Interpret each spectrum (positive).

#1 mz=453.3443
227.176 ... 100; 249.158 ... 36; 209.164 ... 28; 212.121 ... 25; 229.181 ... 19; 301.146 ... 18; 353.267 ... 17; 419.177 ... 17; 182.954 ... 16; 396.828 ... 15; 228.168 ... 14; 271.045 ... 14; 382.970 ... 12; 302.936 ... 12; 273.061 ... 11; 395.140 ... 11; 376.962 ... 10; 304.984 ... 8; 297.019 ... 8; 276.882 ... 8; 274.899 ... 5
Tentative composition C24H45N4O4+. This scan alone may not settle the call. Elutes at 66 s.

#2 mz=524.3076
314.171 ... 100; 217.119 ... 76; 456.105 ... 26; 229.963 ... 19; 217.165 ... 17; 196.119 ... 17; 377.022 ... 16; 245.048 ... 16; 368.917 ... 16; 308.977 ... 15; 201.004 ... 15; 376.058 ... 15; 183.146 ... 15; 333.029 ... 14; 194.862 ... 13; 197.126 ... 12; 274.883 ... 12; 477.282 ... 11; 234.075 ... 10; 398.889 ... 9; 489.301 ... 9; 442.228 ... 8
Tentative composition C25H42N5O7+. The call may need more than this one scan. Elutes at 133 s.

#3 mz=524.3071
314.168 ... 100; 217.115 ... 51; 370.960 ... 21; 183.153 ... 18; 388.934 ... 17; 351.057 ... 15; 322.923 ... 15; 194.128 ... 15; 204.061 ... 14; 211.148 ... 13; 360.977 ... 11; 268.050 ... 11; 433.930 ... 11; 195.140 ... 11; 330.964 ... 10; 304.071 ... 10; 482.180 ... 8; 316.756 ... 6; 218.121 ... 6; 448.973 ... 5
Tentative composition C25H42N5O7+. The call may need more than this one scan. Elutes at 136 s.

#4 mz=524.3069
314.170 ... 100 (C14H24N3O5+); 217.118 ... 91 (C9H17N2O4+); 183.148 ... 28; 218.120 ... 13; 315.163 ... 11 (C22H21NO+•); 314.987 ... 10; 195.114 ... 9; 221.059 ... 9 (C15H9O2+); 370.029 ... 8; 419.111 ... 8; 222.996 ... 8; 296.954 ... 8; 278.966 ... 8; 228.247 ... 7; 348.034 ... 7; 444.098 ... 7; 486.354 ... 7; 315.193 ... 7; 495.284 ... 6; 210.965 ... 6; 505.163 ... 5; 474.836 ... 5
Likely formula C25H41N5O7 ([M+H]+, ion C25H42N5O7+). Likely class: Polypeptides. This scan alone may not settle the call. (p = 0.90). Elutes at 144 s.
Chance of each structure for C25H41N5O7 [M+H]+: CCC(C)C(NC(=O)C1CCCN1)C(=O)N1CCCC1C(=O)N1CCCC1C(=O)NC(C(=O)O)C(C)O (in silico) 0.13 | CC(C)CC(NC(=O)C1CCCN1)C(=O)N1CCCC1C(=O)N1CCCC1C(=O)NC(C(=O)O)C(C)O (in silico) 0.07 | something else 0.80

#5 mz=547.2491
547.247 ... 100 (C23H36N6NaO8+ (precursor)); 419.187 ... 90; 502.232 ... 29; 412.488 ... 21; 217.055 ... 20 (C4H10N4NaO5+); 402.183 ... 19; 199.016 ... 19; 320.039 ... 17; 401.006 ... 17; 491.314 ... 16; 446.227 ... 16 (C21H33N3NaO6+); 309.966 ... 16; 204.993 ... 14; 304.118 ... 14 (C16H18NO5+); 247.084 ... 13 (C14H12N2NaO+); 309.064 ... 13; 502.190 ... 12 (C21H29N5NaO8+ loss of C2H7N); 282.020 ... 12 (C7H7N4NaO7+•); 532.170 ... 11; 312.007 ... 10; 276.126 ... 10 (C18H16N2O+•); 504.261 ... 10
Likely formula C23H36N6O8 ([M+Na]+, ion C23H36N6NaO8+). This ion alone may not settle the call. (p = 0.76). Elutes at 162 s.

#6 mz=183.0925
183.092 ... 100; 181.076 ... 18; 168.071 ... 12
Tentative composition C12H11N2+. This scan alone may not settle the call. Elutes at 171 s.

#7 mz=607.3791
296.199 ... 100; 213.123 ... 49 (C10H17N2O3+); 367.271 ... 20 (C19H35N4O3+); 197.129 ... 19 (C10H17N2O2+); 395.257 ... 16 (C26H35O3+); 567.369 ... 13; 197.170 ... 11; 301.114 ... 11 (C11H17N4O6+); 568.959 ... 10; 409.097 ... 10; 214.125 ... 8; 413.272 ... 8 (C15H37N6O7+); 312.183 ... 8; 519.624 ... 8; 476.209 ... 8; 365.264 ... 8; 569.377 ... 7; 198.127 ... 7 (C14H16N+); 513.111 ... 7; 396.268 ... 7; 366.208 ... 6; 607.376 ... 6 (C30H51N6O7+ (precursor))
Tentatively CC(C)C(NC(=O)C1CCCN1)C(=O)NC(C(=O)NC(C(=O)N1CCCC1C(=O)N1CCCC1C(=O)O)C(C)C)C(C)C or a related isomer (C30H50N6O7, [M+H]+). Likely class: Polypeptides. This scan alone may not settle the call. (p = 0.58). Elutes at 183 s.
Chance of each structure for C30H50N6O7 [M+H]+: CC(C)C(NC(=O)C1CCCN1)C(=O)NC(C(=O)NC(C(=O)N1CCCC1C(=O)N1CCCC1C(=O)O)C(C)C)C(C)C 0.58 | CC(C)C(N)C(=O)N1CCCC1C(=O)NC(C(=O)NC(C(=O)N1CCCC1C(=O)N1CCCC1C(=O)O)C(C)C)C(C)C (in silico) 0.04 | something else 0.38

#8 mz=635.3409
314.172 ... 100 (C14H24N3O5+); 217.118 ... 66 (C9H17N2O4+); 315.171 ... 34 (C18H23N2O3+); 294.175 ... 18; 314.238 ... 16; 404.904 ... 14; 455.186 ... 13; 409.234 ... 12; 413.963 ... 11; 296.164 ... 11 (C19H22NO2+); 292.974 ... 10; 378.035 ... 10; 271.011 ... 10; 391.245 ... 10; 604.923 ... 9; 201.089 ... 9; 421.322 ... 9 (C28H41N2O+); 522.058 ... 9; 195.113 ... 9 (C10H15N2O2+); 416.222 ... 9 (C27H30NO3+); 196.058 ... 9; 324.116 ... 8
Likely formula C30H46N6O9 ([M+H]+, ion C30H47N6O9+). This scan alone may not settle the call. (p = 0.80). Elutes at 184 s.
Chance of each structure for C30H46N6O9 [M+H]+: CC(C)CC(NC(=O)C1CCCN1C(=O)C1CCC(=O)N1)C(=O)N1CCCC1C(=O)N1CCCC1C(=O)NC(C(=O)O)C(C)O (in silico) 0.11 | something else 0.89

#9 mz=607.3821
296.196 ... 100 (C15H26N3O3+); 213.122 ... 97; 197.130 ... 77; 395.267 ... 19; 367.276 ... 16 (C24H35N2O+); 298.200 ... 12; 567.364 ... 9; 198.135 ... 9; 214.126 ... 9; 347.124 ... 7 (C17H19N2O6+); 297.211 ... 7; 393.251 ... 7; 255.915 ... 6; 215.109 ... 6; 246.174 ... 5; 348.953 ... 5; 464.317 ... 5; 325.205 ... 5; 463.145 ... 5; 326.186 ... 5 (C19H24N3O2+); 251.176 ... 5 (C14H23N2O2+); 559.306 ... 5
Tentatively CC(C)C(NC(=O)C1CCCN1)C(=O)NC(C(=O)NC(C(=O)N1CCCC1C(=O)N1CCCC1C(=O)O)C(C)C)C(C)C or a related isomer (C30H50N6O7, [M+H]+). Likely class: Polypeptides. (p = 0.60). Elutes at 185 s.
Chance of each structure for C30H50N6O7 [M+H]+: CC(C)C(NC(=O)C1CCCN1)C(=O)NC(C(=O)NC(C(=O)N1CCCC1C(=O)N1CCCC1C(=O)O)C(C)C)C(C)C 0.60 | CC(C)C(N)C(=O)N1CCCC1C(=O)NC(C(=O)NC(C(=O)N1CCCC1C(=O)N1CCCC1C(=O)O)C(C)C)C(C)C (in silico) 0.04 | something else 0.36

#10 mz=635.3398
314.171 ... 100 (C14H24N3O5+); 217.118 ... 42 (C9H17N2O4+); 315.174 ... 22; 218.115 ... 11; 296.162 ... 10; 419.226 ... 9; 391.237 ... 8 (C25H31N2O2+); 209.090 ... 7; 284.963 ... 5; 406.167 ... 5; 277.156 ... 5; 437.960 ... 4; 516.275 ... 4; 316.172 ... 4 (C10H26N3O8+); 213.163 ... 4 (C16H21+); 393.142 ... 4; 390.895 ... 4; 420.219 ... 4; 518.759 ... 4; 195.107 ... 4; 213.126 ... 4; 278.150 ... 4
Likely formula C30H46N6O9 ([M+H]+, ion C30H47N6O9+). This scan alone may not settle the call. (p = 0.87). Elutes at 186 s.
Chance of each structure for C30H46N6O9 [M+H]+: CC(C)CC(NC(=O)C1CCCN1C(=O)C1CCC(=O)N1)C(=O)N1CCCC1C(=O)N1CCCC1C(=O)NC(C(=O)O)C(C)O (in silico) 0.11 | something else 0.89

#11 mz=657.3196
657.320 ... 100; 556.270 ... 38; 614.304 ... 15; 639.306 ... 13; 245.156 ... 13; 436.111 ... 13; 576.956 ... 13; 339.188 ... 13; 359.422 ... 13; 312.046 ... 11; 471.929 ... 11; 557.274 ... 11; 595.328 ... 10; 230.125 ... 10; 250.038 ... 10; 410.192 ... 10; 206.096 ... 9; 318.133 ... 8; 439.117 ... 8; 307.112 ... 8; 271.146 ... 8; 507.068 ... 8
Tentative composition C30H46N6NaO9+. This ion alone may not settle the call. Elutes at 187 s.

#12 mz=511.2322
267.112 ... 100 (C16H15N2O2+); 268.117 ... 27; 283.070 ... 22 (C15H11N2O4+); 197.128 ... 20 (C10H17N2O2+); 397.240 ... 20; 267.050 ... 18; 302.946 ... 18; 416.983 ... 17; 238.121 ... 16; 257.021 ... 15; 320.178 ... 14 (C22H24O2+•); 233.076 ... 13 (C9H12N3NaO3+•); 420.223 ... 13; 417.033 ... 13; 475.060 ... 13; 177.139 ... 12 (C11H17N2+); 348.191 ... 12; 258.076 ... 11 (C14H12NO4+); 440.362 ... 11; 462.976 ... 11; 470.242 ... 11; 188.070 ... 11 (C11H10NO2+)
Tentative composition C28H32N4NaO4+. This ion alone may not settle the call. (p = 0.74). Elutes at 188 s.

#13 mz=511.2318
267.110 ... 100 (C14H16N2NaO2+); 268.113 ... 14; 419.005 ... 10; 348.147 ... 10 (C22H19N3Na+); 475.196 ... 9; 215.138 ... 9 (C10H19N2O3+); 344.867 ... 9; 213.122 ... 8 (C10H17N2O3+); 238.125 ... 8; 239.079 ... 8 (C12H12N2NaO2+); 297.944 ... 8; 274.921 ... 8; 422.158 ... 8; 197.090 ... 7 (C7H14N2NaO3+); 412.920 ... 7; 323.067 ... 7 (C20H12NaO3+); 439.236 ... 7 (C27H32N2NaO2+ loss of CN2O2); 464.216 ... 7; 217.115 ... 7 (C7H18N2NaO4+); 405.041 ... 6; 356.093 ... 6 (C22H14NO4+); 210.107 ... 6
Tentative composition C28H32N4NaO4+. This ion alone may not settle the call. (p = 0.84). Elutes at 189 s.

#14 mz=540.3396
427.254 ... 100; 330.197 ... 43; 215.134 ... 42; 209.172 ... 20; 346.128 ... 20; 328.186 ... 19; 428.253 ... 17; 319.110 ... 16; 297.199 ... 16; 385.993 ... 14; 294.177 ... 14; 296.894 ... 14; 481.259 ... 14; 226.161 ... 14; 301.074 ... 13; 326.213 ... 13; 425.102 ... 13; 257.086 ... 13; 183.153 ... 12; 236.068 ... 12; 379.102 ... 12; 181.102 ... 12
Tentative composition C26H46N5O7+. Elutes at 190 s.

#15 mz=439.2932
229.154 ... 100 (C11H21N2O3+); 326.207 ... 65 (C16H28N3O4+); 301.083 ... 28; 283.067 ... 12; 198.133 ... 11; 185.166 ... 11; 327.208 ... 10; 211.148 ... 10 (C16H19+); 317.050 ... 9; 179.125 ... 9; 255.084 ... 8; 404.940 ... 8; 331.150 ... 8; 241.133 ... 7 (C15H17N2O+); 226.159 ... 7 (C16H20N+); 334.076 ... 7; 270.860 ... 7; 291.932 ... 7; 275.057 ... 7; 236.030 ... 7; 277.111 ... 7; 326.825 ... 6
Likely formula C22H38N4O5 ([M+H]+, ion C22H39N4O5+). This scan alone may not settle the call. (p = 0.73). Elutes at 192 s.

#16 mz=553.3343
229.157 ... 100 (C14H19N3+•); 326.178 ... 24; 440.254 ... 23 (C25H34N3O4+); 212.101 ... 22; 298.870 ... 17; 491.285 ... 17 (C25H39N4O6+ loss of CH6N2O); 363.006 ... 15; 351.966 ... 14; 420.992 ... 13; 209.166 ... 13 (C12H21N2O+); 468.974 ... 12; 230.881 ... 11; 243.095 ... 11 (C8H13N5O4+•); 326.220 ... 11; 257.157 ... 11 (C6H21N6O5+); 366.894 ... 11; 248.135 ... 11 (C8H18N5O4+); 405.233 ... 11 (C17H33N4O7+); 536.308 ... 11 (C26H42N5O7+ loss of NH3); 398.105 ... 11; 167.084 ... 10; 308.162 ... 10 (C17H24O5+•)
Likely formula C26H44N6O7 ([M+H]+, ion C26H45N6O7+). Likely class: Polypeptides. This scan alone may not settle the call. (p = 0.92). Elutes at 198 s.
Chance of each structure for C26H44N6O7 [M+H]+: CCC(C)C(NC(=O)C(N)CC(N)=O)C(=O)N1CCCC1C(=O)N1CCCC1C(=O)NC(CC(C)C)C(=O)O 0.30 | CCC(C)C(NC(=O)C1CCCN1C(=O)C1CCCN1C(=O)C(NC(=O)C(N)CC(N)=O)C(C)CC)C(=O)O (in silico) 0.07 | something else 0.63

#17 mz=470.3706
453.343 ... 100 (C24H45N4O4+ loss of NH3); 210.149 ... 34 (C12H20NO2+); 454.344 ... 27; 435.330 ... 25; 209.167 ... 16; 326.281 ... 15; 336.230 ... 14 (C20H32O4+•); 436.335 ... 10; 337.232 ... 8; 226.192 ... 8; 182.154 ... 8 (C11H20NO+); 227.177 ... 7; 211.155 ... 5; 309.047 ... 3; 327.286 ... 3; 266.057 ... 3; 275.088 ... 3; 228.158 ... 3; 335.239 ... 3; 322.806 ... 3; 308.288 ... 2; 454.465 ... 2
Likely formula C24H44N4O4 ([M+NH4]+, ion C24H48N5O4+). Likely class: Lactams. (p = 0.89). Elutes at 199 s.
Chance of each structure for C24H44N4O4 [M+NH4]+: O=C1CCCCC(=O)NCCCCCCNC(=O)CCCCC(=O)NCCCCCCN1 0.45 | O=C1CCCCCNC(=O)CCCCCNC(=O)CCCCCNC(=O)CCCCCN1 0.05 | something else 0.50

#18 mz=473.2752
263.139 ... 100 (C14H19N2O3+); 360.191 ... 54 (C19H26N3O4+); 264.141 ... 24; 230.154 ... 18 (C15H20NO+); 453.354 ... 18; 356.131 ... 15; 357.219 ... 15 (C21H29N2O3+); 371.155 ... 15; 435.140 ... 13; 457.051 ... 13; 211.157 ... 13; 198.969 ... 13; 225.119 ... 12 (C6H17N4O5+); 340.224 ... 12 (C17H30N3O4+); 392.115 ... 12; 324.945 ... 11; 381.045 ... 11; 409.170 ... 11; 435.342 ... 11; 296.927 ... 10; 354.001 ... 9; 361.193 ... 9
Likely formula C25H36N4O5 ([M+H]+, ion C25H37N4O5+). (p = 0.71). Elutes at 207 s.

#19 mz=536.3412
229.153 ... 100; 326.207 ... 51 (C16H28N3O4+); 230.156 ... 27; 326.267 ... 19; 369.093 ... 19; 308.101 ... 17 (C14H16N2O6+•); 357.205 ... 16 (C22H29O4+); 328.980 ... 16; 242.950 ... 15; 378.047 ... 15; 297.057 ... 14; 380.940 ... 14; 359.168 ... 14; 296.063 ... 14 (C10H10N5O6+); 197.081 ... 13; 211.145 ... 13; 293.111 ... 13 (C12H15N5O4+•); 387.030 ... 13; 406.251 ... 12 (C25H32N3O2+); 364.901 ... 11; 418.863 ... 11; 266.150 ... 11 (C13H20N3O3+)
Tentative composition C27H46N5O6+. This scan alone may not settle the call. (p = 0.69). Elutes at 212 s.

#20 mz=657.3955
360.192 ... 100 (C19H26N3O4+); 263.138 ... 60 (C14H19N2O3+); 361.193 ... 27; 199.143 ... 23; 197.125 ... 9 (C5H17N4O4+); 297.204 ... 5; 370.950 ... 5; 264.136 ... 5; 351.050 ... 4; 350.054 ... 4; 195.115 ... 4; 472.106 ... 4; 634.300 ... 4; 265.148 ... 4; 448.837 ... 4; 429.059 ... 4; 439.166 ... 4; 616.755 ... 3; 326.135 ... 3; 464.329 ... 3; 613.308 ... 3; 310.214 ... 3
Tentatively CC(C)C(N)C(=O)NC(C(=O)NC(C(=O)N1CCCC1C(=O)N1CCCC1C(=O)NC(Cc1ccccc1)C(=O)O)C(C)C)C(C)C or a related isomer (C34H52N6O7, [M+H]+). Likely class: Polypeptides. (p = 0.69). Elutes at 227 s.
Chance of each structure for C34H52N6O7 [M+H]+: CC(C)C(N)C(=O)NC(C(=O)NC(C(=O)N1CCCC1C(=O)N1CCCC1C(=O)NC(Cc1ccccc1)C(=O)O)C(C)C)C(C)C 0.69 | something else 0.31

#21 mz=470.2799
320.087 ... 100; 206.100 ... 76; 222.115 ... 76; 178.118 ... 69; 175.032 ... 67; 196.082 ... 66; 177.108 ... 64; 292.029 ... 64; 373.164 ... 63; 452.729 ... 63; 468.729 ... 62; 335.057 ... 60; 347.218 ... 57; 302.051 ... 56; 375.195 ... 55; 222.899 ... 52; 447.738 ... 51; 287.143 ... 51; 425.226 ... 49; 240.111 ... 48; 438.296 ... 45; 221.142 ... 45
Tentative composition C30H36N3O2+. This scan alone may not settle the call. Elutes at 228 s.

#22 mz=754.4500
360.192 ... 100; 296.194 ... 33; 361.193 ... 22; 395.263 ... 15; 263.140 ... 15 (C14H19N2O3+); 197.134 ... 12; 459.256 ... 11 (C19H35N6O7+); 264.147 ... 8; 393.249 ... 8; 464.318 ... 7; 492.320 ... 7; 754.458 ... 6; 362.191 ... 6; 367.264 ... 5; 711.957 ... 5; 665.137 ... 4; 504.926 ... 4; 389.755 ... 4; 449.652 ... 3; 587.049 ... 3; 615.226 ... 3; 516.996 ... 3
Likely formula C39H59N7O8 ([M+H]+, ion C39H60N7O8+). Likely class: Polypeptides. (p = 0.88). Elutes at 236 s.
Chance of each structure for C39H59N7O8 [M+H]+: CC(C)C(N)C(=O)N1CCCC1C(=O)NC(C(=O)NC(C(=O)N1CCCC1C(=O)N1CCCC1C(=O)NC(Cc1ccccc1)C(=O)O)C(C)C)C(C)C (in silico) 0.19 | CC(C)C(NC(=O)C1CCCN1)C(=O)NC(C(=O)NC(C(=O)N1CCCC1C(=O)N1CCCC1C(=O)NC(Cc1ccccc1)C(=O)O)C(C)C)C(C)C (in silico) 0.03 | something else 0.78

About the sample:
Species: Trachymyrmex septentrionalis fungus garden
MS platform: maXis
This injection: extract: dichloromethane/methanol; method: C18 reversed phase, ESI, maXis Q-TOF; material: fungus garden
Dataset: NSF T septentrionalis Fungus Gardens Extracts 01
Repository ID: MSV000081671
